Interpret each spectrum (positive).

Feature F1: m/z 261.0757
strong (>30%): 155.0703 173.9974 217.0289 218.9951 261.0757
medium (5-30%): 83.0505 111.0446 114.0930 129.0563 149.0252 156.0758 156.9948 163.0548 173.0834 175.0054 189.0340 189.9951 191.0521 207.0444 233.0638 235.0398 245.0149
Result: Mass differences fit 3 H2O to 207.0444. By mass alone: 111.0446 C6H7O2+. Formula: undetermined. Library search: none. tR 1.3 min.

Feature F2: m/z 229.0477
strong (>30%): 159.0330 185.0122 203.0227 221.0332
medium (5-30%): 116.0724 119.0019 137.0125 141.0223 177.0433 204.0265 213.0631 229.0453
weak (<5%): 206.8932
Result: The ion is C8H14KO5+. Another ion of the same compound would help confirm this. Much of the strong signal is not assigned to this ion. tR 1.1 min.

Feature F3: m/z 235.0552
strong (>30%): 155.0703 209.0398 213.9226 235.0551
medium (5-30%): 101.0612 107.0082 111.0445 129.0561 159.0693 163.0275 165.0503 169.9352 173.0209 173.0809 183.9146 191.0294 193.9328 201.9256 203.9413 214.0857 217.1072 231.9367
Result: Formula: undetermined. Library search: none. tR 1.3 min.

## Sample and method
Organism: Homo sapiens
MS platform: Q Exactive
Preparation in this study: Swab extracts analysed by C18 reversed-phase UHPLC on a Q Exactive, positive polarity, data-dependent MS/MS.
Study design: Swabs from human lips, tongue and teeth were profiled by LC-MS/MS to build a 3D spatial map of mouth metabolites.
Method: C18 RP-UHPLC, Q Exactive, positive mode
Material: mouth swab
Data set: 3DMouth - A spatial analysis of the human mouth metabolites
